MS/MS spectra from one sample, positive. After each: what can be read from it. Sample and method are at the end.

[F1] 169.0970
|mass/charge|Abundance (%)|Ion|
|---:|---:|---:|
|70.0651|100|C4H8N+ loss of C4H5NO2|
|124.0757|28|C7H10NO+ loss of CH3NO|
|98.0602|25|C5H8NO+ loss of C3H5NO|
|72.0442|21|C3H6NO+ loss of C5H7NO|
|121.0840|18||
|96.0810|16|C6H10N+ loss of C2H3NO2|
|169.0975|12|C8H13N2O2+ (precursor)|
|84.9597|12||
|71.0687|5||
|109.0756|5|C6H9N2+ loss of C2H4O2|
|120.0814|5||
|141.1019|4|C7H13N2O+ loss of CO|
Interpretation: Tentatively Cyclo(-Ala-Pro), CC1N=C(O)C2CCCN2C1=O or a related isomer (C8H12N2O2, [M+H]+). Estimated probability 0.51. Eluted at 4.4 min.
Chance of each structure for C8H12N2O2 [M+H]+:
- Cyclo(-Ala-Pro), CC1N=C(O)C2CCCN2C1=O, p=0.39
- not listed, p=0.61

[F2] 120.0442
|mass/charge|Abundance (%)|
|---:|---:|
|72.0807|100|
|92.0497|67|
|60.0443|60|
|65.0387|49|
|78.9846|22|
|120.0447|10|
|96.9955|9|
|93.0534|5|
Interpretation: Ion formula C7H6NO+; adduct and structure open. Eluted at 3.1 min.

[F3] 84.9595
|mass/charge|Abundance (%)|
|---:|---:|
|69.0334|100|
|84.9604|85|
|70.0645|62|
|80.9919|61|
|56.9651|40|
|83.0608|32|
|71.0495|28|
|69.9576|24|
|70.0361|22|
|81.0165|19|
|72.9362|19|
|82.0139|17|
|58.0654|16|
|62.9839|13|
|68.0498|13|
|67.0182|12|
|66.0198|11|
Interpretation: Likely inorganic or metal-containing ion. A better scan would help confirm this. Estimated probability 0.78. Eluted at 3.2 min.

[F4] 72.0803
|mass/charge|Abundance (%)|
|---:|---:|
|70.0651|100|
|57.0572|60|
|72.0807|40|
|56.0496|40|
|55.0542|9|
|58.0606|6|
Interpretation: Ion formula C4H10N+; adduct and structure open. Eluted at 2.5 min.

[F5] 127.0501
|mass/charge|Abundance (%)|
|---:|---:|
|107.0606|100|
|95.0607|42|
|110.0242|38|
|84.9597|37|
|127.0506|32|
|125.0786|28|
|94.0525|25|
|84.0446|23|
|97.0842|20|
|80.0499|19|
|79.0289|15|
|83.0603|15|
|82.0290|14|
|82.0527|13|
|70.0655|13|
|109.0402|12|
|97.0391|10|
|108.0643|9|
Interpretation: Likely formula C5H6N2O2 ([M+H]+, ion C5H7N2O2+). Eluted at 4.2 min.

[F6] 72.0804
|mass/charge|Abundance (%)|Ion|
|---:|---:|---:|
|57.0571|100||
|72.0810|79|C4H10N+ (precursor)|
|56.0495|74|C3H6N+ loss of CH4|
|70.0653|66||
|55.0542|10|C4H7+ loss of NH3|
|68.0501|4||
Interpretation: Ion formula C4H10N+; adduct and structure open. Estimated probability 1.00. Eluted at 2.5 min.

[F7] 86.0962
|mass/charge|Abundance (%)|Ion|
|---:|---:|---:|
|70.0651|100|C4H8N+ loss of CH4|
|56.0495|51|C3H6N+ loss of C2H6|
|69.0334|46||
|86.0963|38|C5H12N+ (precursor)|
|69.0699|34|C5H9+ loss of NH3|
|57.0566|27||
|68.0488|20||
|67.0155|13||
|84.0461|13||
|81.9367|11||
|59.0486|9||
|58.0643|8|C3H8N+ loss of C2H4|
|84.0800|8||
|67.0527|7||
|71.0729|7||
|66.0344|7||
|80.9915|7||
|56.9426|7||
Interpretation: Tentatively Piperidine, C1CCNCC1 (C5H11N, [M+H]+). A better scan would help confirm this. Estimated probability 0.62. Eluted at 3.7 min.
Chance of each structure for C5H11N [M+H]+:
- Piperidine, C1CCNCC1, p=0.62
- pentan-2-imine, CCCC(C)=N, p=0.09
- not listed, p=0.29

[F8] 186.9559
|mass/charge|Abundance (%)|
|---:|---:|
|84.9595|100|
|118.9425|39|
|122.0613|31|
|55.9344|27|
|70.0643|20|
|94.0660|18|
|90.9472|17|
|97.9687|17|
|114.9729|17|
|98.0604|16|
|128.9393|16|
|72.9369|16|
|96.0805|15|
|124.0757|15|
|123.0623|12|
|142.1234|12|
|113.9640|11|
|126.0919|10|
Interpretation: Probably not a sample metabolite as such: iron adduct ion, FeC4H5NO4+. Estimated probability 0.87. Eluted at 3.5 min.

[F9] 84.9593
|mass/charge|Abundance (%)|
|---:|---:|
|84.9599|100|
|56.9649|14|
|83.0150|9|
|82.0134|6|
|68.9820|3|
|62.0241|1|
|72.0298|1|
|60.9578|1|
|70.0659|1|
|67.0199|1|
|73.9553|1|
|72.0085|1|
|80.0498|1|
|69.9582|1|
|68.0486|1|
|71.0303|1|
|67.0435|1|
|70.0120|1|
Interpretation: Neutral losses: CO to 56.9649. No confident formula. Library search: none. Eluted at 2.1 min.

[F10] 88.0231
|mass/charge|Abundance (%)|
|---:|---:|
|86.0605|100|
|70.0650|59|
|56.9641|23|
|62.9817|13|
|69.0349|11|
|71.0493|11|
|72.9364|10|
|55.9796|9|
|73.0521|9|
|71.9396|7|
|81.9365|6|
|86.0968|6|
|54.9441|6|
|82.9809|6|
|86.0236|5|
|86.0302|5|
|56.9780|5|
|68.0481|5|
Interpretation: No confident formula. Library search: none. Eluted at 3.2 min.

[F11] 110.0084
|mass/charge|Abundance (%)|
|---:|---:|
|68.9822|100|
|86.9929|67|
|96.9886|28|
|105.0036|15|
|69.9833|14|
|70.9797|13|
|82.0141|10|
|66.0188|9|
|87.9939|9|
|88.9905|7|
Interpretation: Probably not a sample metabolite as such: magnesium adduct ion, MgC3H4NO2+. Estimated probability 0.73. Eluted at 2.0 min.

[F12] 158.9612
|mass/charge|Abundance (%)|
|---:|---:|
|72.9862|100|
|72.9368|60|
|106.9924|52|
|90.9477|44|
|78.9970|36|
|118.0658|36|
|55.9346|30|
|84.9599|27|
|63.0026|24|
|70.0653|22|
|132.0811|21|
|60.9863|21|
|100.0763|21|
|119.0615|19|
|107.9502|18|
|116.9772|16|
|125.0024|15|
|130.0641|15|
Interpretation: Likely inorganic or metal-containing ion. Estimated probability 0.80. Eluted at 3.4 min.

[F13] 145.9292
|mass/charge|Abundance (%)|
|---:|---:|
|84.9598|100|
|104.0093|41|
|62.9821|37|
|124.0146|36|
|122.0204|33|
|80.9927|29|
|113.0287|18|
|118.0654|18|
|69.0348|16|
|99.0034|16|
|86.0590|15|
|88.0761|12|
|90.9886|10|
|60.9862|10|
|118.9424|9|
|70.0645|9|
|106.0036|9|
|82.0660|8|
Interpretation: No confident formula. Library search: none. Eluted at 3.5 min.

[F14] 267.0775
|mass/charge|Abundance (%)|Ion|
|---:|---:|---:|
|203.0803|100|C9H12N2NaO2+ loss of CH4OS|
|206.1044|80||
|124.0763|80|C7H10NO+|
|267.0792|55|C10H16N2NaO3S+ (precursor)|
|70.0655|53|C4H8N+|
|207.1137|38||
|205.0949|37|C9H14N2NaO2+ loss of CH2OS|
|239.0718|35||
|210.1117|30||
|181.0985|29||
|250.1442|26||
|138.0546|26|C7H8NO2+|
|146.0583|26|C7H9NNaO+|
|226.1443|24||
|84.9604|24||
|126.0915|19|C7H12NO+|
|191.1190|19||
|96.0802|18|C6H10N+|
Interpretation: Ion formula probably C10H16N2NaO3S+. Estimated probability 0.68. Eluted at 4.2 min.

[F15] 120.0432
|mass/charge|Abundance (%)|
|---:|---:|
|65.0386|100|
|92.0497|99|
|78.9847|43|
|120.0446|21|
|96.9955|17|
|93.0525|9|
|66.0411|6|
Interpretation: Neutral losses: CO to 92.0497. Low-mass fragments fit 92.0497 C6H6N+, 65.0386 C5H5+. No confident formula. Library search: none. Eluted at 1.7 min.

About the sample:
Organism or sample type: Streptomyces
Acquired on: maXis
Preparation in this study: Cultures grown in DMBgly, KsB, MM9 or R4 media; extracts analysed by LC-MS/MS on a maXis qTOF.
Strain: SW4
Medium: R4
Title: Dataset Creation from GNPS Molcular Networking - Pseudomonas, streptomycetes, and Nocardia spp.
